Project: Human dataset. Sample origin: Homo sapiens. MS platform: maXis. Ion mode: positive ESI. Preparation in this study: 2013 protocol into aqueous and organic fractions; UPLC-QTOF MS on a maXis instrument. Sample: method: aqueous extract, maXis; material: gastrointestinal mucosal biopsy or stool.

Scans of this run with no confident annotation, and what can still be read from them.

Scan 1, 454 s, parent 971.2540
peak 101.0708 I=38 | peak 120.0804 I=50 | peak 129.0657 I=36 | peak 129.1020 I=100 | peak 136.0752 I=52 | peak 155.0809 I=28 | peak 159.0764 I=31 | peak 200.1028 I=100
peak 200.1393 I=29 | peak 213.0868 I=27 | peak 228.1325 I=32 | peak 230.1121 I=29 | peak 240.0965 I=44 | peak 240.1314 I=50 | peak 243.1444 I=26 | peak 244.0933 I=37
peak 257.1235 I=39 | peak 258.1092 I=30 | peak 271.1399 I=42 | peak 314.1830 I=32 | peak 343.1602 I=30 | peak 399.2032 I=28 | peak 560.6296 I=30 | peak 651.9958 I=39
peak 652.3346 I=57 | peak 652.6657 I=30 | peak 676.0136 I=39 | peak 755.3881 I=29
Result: Low-mass fragments fit 101.0708 C4H9N2O+. No formula scored well. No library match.

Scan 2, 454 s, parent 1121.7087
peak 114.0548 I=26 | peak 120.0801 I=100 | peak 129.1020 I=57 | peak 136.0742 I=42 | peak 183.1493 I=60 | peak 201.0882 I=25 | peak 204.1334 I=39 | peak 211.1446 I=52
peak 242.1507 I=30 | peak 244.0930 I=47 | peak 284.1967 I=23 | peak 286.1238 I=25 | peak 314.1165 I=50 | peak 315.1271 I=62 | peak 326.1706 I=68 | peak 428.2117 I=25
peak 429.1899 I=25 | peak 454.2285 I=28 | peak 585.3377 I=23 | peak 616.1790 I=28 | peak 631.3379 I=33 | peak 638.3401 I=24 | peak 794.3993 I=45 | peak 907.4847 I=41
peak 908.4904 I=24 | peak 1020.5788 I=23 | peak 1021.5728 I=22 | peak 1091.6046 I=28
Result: Low-mass fragments fit 114.0548 C5H8NO2+. No formula scored well. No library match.

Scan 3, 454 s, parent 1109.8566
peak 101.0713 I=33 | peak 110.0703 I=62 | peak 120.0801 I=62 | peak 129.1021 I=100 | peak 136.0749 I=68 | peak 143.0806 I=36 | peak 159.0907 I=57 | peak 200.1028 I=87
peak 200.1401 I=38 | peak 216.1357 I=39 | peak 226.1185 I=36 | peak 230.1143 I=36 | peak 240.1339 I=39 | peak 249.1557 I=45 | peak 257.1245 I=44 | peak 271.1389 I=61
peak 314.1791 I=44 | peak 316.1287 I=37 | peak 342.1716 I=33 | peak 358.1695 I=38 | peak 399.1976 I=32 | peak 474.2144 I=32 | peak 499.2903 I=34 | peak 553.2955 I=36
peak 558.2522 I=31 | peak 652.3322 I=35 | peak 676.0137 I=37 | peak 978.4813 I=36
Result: Low-mass fragments fit 159.0907 C10H11N2+, 143.0806 C6H11N2O2+, 110.0703 C5H8N3+, 101.0713 C4H9N2O+. No formula scored well. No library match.

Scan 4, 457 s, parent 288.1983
peak 93.0689 I=11 C7H9+ (loss of C8H21NO2S) | peak 95.0862 I=10 C7H11+ (loss of C8H19NO2S) | peak 101.0411 I=22 C5H9S+ (loss of C10H21NO2) | peak 106.9988 I=13 | peak 112.1167 I=14 | peak 118.0853 I=10 C5H12NO2+ (loss of C10H18S) | peak 132.9300 I=11 | peak 133.0629 I=11
peak 145.1024 I=11 | peak 147.1214 I=12 | peak 153.0895 I=10 | peak 155.9483 I=10 | peak 171.0833 I=11 C9H15OS+ (loss of C6H15NO) | peak 171.1145 I=10 | peak 183.1123 I=11 | peak 183.9174 I=10
peak 184.2057 I=100 C12H26N+ (loss of C3H4O2S) | peak 186.0099 I=10 | peak 187.0007 I=11 | peak 196.2037 I=13 | peak 221.9057 I=11 | peak 225.1590 I=19 | peak 226.1721 I=11 | peak 230.1233 I=10
peak 242.1927 I=62 C14H28NS+ (loss of CH2O2) | peak 243.1978 I=15 | peak 271.1724 I=59 C15H27O2S+ (loss of NH3) | peak 288.1998 I=33 precursor
Result: Ion formula probably C15H30NO2S+.
Candidates, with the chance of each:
- 44% 2-undecyl-1,3-thiazolidine-4-carboxylic Acid, CCCCCCCCCCCC1NC(C(=O)O)CS1 as [M+H]+
- 4% 4-methoxy-3,5-dimethyl-5-octylthiophen-2-one, CCCCCCCCC1(C)SC(=O)C(C)=C1OC as [M+NH4]+
- 52% none of these

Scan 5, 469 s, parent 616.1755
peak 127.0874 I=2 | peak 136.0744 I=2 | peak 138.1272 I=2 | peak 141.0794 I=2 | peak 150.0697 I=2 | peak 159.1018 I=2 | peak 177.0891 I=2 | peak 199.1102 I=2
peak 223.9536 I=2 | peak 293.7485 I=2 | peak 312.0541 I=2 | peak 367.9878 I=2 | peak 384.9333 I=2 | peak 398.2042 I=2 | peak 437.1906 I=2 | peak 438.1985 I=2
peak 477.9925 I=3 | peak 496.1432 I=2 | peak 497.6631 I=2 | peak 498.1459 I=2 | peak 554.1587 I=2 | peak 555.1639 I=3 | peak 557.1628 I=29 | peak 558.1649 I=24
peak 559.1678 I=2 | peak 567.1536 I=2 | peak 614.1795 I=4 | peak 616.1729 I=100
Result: Low-mass fragments fit 159.1018 C8H15O3+, 138.1272 C9H16N+. No formula scored well. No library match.

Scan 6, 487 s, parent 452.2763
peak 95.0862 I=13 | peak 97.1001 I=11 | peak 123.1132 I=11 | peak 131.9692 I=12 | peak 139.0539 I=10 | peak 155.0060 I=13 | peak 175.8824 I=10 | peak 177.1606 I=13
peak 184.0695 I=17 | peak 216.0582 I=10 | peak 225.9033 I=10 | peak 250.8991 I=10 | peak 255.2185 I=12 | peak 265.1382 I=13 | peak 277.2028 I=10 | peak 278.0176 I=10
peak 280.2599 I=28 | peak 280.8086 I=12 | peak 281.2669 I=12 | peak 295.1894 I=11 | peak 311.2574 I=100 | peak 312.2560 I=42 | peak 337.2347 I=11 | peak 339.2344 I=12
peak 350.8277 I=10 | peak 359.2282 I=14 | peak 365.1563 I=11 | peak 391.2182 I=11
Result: Ion formula probably C21H43NO7P+.

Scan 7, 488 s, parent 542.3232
peak 62.9570 I=3 | peak 104.1074 I=16 C5H14NO+ | peak 110.0677 I=3 | peak 117.0698 I=3 | peak 124.9988 I=11 C2H6O4P+ | peak 126.0096 I=3 | peak 131.0824 I=3 | peak 136.9360 I=3
peak 152.0584 I=4 | peak 163.1463 I=3 | peak 166.0613 I=7 C5H13NO3P+ | peak 184.0727 I=100 C5H15NO4P+ | peak 185.0749 I=9 | peak 202.1227 I=3 | peak 226.1543 I=4 | peak 258.1101 I=4
peak 259.1137 I=3 | peak 282.2808 I=3 | peak 310.9280 I=3 | peak 321.2185 I=3 | peak 323.9389 I=3 | peak 325.9096 I=3 | peak 340.4106 I=3 | peak 385.4601 I=3
peak 392.0325 I=3 | peak 481.2187 I=5 | peak 524.3077 I=10 | peak 542.3204 I=17 precursor
Result: Probably LPC 20:5, C28H48NO7P, as [M+H]+.

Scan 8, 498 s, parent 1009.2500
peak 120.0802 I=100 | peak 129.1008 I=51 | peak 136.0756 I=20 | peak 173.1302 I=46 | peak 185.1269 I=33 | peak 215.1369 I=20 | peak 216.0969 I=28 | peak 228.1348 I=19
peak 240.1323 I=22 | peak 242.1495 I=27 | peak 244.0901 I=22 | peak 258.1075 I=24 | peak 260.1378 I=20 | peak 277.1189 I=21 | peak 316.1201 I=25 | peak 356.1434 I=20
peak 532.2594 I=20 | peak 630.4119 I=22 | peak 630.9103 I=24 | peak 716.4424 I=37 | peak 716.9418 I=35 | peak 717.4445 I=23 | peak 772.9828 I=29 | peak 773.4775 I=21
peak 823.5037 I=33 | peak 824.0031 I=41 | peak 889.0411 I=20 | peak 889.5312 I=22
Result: Low-mass fragments fit 136.0756 C8H10NO+. No formula scored well. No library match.

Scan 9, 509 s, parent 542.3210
peak 104.1066 I=33 C5H14NO+ | peak 105.1100 I=2 | peak 124.9993 I=3 | peak 146.9813 I=22 C2H5NaO4P+ | peak 176.9917 I=2 | peak 184.0728 I=58 | peak 185.0757 I=3 | peak 337.2710 I=17
peak 338.2759 I=5 | peak 439.2188 I=2 | peak 473.1996 I=3 | peak 483.2479 I=100 C23H41NaO7P+ (loss of C3H9N) | peak 484.2502 I=28 | peak 485.2521 I=7 | peak 502.3244 I=3 | peak 526.3289 I=3
peak 542.3198 I=20 precursor
Result: Probably LPC 18:2, C26H50NO7P, as [M+Na]+.

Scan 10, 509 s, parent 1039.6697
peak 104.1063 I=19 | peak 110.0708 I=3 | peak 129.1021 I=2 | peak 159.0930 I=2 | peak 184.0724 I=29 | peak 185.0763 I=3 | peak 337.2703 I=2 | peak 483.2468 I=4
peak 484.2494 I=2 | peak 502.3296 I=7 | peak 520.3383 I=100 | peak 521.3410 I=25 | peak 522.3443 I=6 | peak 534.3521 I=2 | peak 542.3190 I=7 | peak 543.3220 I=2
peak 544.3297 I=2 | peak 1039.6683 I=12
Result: Ion formula probably C52H101N2O14P2+. Much of the strong signal is not assigned to this ion.

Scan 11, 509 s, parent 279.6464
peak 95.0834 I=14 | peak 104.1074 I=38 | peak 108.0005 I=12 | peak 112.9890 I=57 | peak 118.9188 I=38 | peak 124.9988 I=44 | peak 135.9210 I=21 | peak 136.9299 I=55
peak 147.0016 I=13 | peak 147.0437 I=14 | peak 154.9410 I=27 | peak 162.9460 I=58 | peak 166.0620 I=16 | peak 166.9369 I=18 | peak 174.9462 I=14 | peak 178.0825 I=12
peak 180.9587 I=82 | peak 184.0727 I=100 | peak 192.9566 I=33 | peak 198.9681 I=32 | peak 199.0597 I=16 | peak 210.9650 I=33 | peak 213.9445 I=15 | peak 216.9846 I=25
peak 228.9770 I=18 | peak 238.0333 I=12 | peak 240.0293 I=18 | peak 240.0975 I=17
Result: No formula scored well. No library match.

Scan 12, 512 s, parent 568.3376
peak 104.1062 I=17 C5H14NO+ | peak 124.9988 I=6 C2H6O4P+ | peak 146.9810 I=5 | peak 184.0726 I=100 C5H15NO4P+ | peak 185.0765 I=5 | peak 258.1117 I=3 | peak 507.2462 I=14 | peak 508.2523 I=6
peak 550.3271 I=5 C30H49NO6P+ (loss of H2O) | peak 568.3382 I=15 precursor
Result: Probably LPC 22:6, C30H50NO7P, as [M+H]+.

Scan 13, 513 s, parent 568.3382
peak 104.1065 I=26 C5H14NO+ | peak 105.0707 I=2 | peak 105.1081 I=2 | peak 125.0000 I=9 C2H6O4P+ | peak 146.9808 I=3 | peak 163.0137 I=2 | peak 166.0609 I=4 | peak 184.0725 I=100 C5H15NO4P+
peak 185.0782 I=6 | peak 186.0821 I=3 | peak 385.2747 I=3 | peak 463.2273 I=2 | peak 481.2408 I=2 | peak 507.2476 I=15 | peak 508.2493 I=5 | peak 550.3257 I=3
peak 551.3344 I=3 | peak 568.3391 I=16 precursor
Result: Probably LPC 22:6, C30H50NO7P, as [M+H]+.

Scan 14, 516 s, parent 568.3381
peak 104.1069 I=18 C5H14NO+ | peak 124.9988 I=7 C2H6O4P+ | peak 145.1016 I=3 | peak 146.9809 I=4 | peak 147.1146 I=3 | peak 149.1384 I=3 | peak 162.1374 I=3 | peak 166.0843 I=3
peak 181.0283 I=6 | peak 183.1231 I=3 | peak 184.0726 I=100 C5H15NO4P+ | peak 185.0752 I=9 | peak 186.1428 I=3 | peak 190.0000 I=3 | peak 196.1286 I=4 | peak 201.1658 I=5
peak 210.9753 I=4 | peak 212.9664 I=3 | peak 383.2971 I=3 | peak 385.2672 I=6 | peak 449.1943 I=3 | peak 480.7589 I=4 | peak 481.2428 I=3 | peak 497.1886 I=3
peak 507.2474 I=20 | peak 547.1108 I=4 | peak 550.3308 I=5 C30H49NO6P+ (loss of H2O) | peak 568.3392 I=6 precursor
Result: Probably LPC 22:6, C30H50NO7P, as [M+H]+.

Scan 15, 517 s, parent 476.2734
peak 98.9836 I=4 | peak 109.1036 I=3 | peak 123.1137 I=5 | peak 136.0813 I=4 | peak 142.0348 I=4 | peak 145.9971 I=4 C2H6NNaO3P+ | peak 176.9927 I=8 C3H7NaO5P+ | peak 195.0030 I=18 C3H9NaO6P+
peak 228.9759 I=4 | peak 270.9294 I=4 | peak 290.9344 I=4 | peak 306.2797 I=5 C20H36NO+ (loss of CH8NaO6P) | peak 308.9418 I=7 | peak 313.2722 I=66 C19H37O3+ (loss of C2H7NNaO4P) | peak 314.2762 I=14 | peak 315.2812 I=4
peak 337.2705 I=23 C19H38NaO3+ (loss of C2H6NO4P) | peak 338.2647 I=4 | peak 353.2682 I=10 | peak 415.2224 I=9 C19H37NaO6P+ (loss of C2H7NO) | peak 416.2246 I=7 | peak 431.1816 I=4 | peak 433.2300 I=100 C19H39NaO7P+ (loss of C2H5N) | peak 434.2338 I=22
peak 449.1952 I=8 | peak 468.2123 I=6 | peak 473.1921 I=4 | peak 476.2769 I=7 precursor
Result: Probably LPE 16:0, C21H44NO7P, as [M+Na]+.

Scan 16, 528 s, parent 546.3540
peak 104.1068 I=21 C5H14NO+ | peak 107.0846 I=2 | peak 121.1003 I=2 | peak 124.9998 I=11 C2H6O4P+ | peak 146.9813 I=10 | peak 166.0602 I=2 | peak 184.0727 I=100 C5H15NO4P+ | peak 185.0759 I=6
peak 186.0789 I=3 | peak 339.2893 I=6 C21H39O3+ | peak 363.2871 I=3 | peak 485.2637 I=4 | peak 528.3459 I=6 C28H51NO6P+ (loss of H2O) | peak 544.3353 I=8 | peak 546.3536 I=12 precursor
Result: A weak lead: LPC 20:3, C28H52NO7P, [M+H]+.

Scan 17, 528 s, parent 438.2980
peak 90.9314 I=2 | peak 95.0834 I=3 | peak 98.9859 I=3 | peak 150.0258 I=3 | peak 155.0091 I=7 C3H8O5P+ | peak 222.1486 I=3 | peak 240.2557 I=3 | peak 251.1226 I=3
peak 266.1976 I=3 | peak 266.2834 I=100 C18H36N+ (loss of C3H9O6P) | peak 266.3249 I=4 | peak 267.2880 I=17 | peak 268.2850 I=4 | peak 278.0838 I=3 | peak 284.2948 I=24 C18H38NO+ (loss of C3H7O5P) | peak 285.2993 I=7
peak 296.9425 I=3 | peak 308.3293 I=3 | peak 341.2399 I=3 | peak 351.2038 I=2 | peak 355.1298 I=4 | peak 364.2594 I=10 C18H39NO4P+ (loss of C3H6O2) | peak 365.0347 I=3 | peak 365.2584 I=3
peak 380.8105 I=2 | peak 410.1646 I=3 | peak 420.2812 I=9 | peak 438.2945 I=7 precursor
Result: Probably LPE O-16:1, C21H44NO6P, as [M+H]+. A better scan would help confirm this.

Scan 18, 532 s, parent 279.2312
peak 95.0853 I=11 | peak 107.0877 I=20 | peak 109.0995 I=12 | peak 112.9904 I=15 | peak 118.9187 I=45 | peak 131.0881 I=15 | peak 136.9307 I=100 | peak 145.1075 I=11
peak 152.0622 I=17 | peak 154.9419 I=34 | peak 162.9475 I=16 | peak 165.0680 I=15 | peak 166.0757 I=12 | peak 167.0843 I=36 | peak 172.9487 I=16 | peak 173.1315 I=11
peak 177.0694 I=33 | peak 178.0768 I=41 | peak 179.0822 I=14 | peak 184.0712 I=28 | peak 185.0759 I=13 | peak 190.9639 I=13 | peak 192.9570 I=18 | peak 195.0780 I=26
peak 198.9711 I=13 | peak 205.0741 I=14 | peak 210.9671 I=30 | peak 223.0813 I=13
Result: The ion is C18H31O2+. A better scan would help confirm this. Much of the strong signal is not assigned to this ion.

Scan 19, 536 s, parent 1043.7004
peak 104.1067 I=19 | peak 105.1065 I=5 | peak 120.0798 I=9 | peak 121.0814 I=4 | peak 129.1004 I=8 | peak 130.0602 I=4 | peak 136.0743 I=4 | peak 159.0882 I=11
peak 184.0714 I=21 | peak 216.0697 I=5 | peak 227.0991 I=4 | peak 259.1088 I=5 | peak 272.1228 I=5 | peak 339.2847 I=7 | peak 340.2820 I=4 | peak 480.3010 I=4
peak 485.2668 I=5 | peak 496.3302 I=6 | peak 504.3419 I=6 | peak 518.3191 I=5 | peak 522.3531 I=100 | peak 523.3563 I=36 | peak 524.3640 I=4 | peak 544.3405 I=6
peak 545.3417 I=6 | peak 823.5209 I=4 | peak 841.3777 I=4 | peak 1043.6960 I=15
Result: Ion formula probably C52H105N2O14P2+. A better scan would help confirm this. Much of the strong signal is not assigned to this ion.
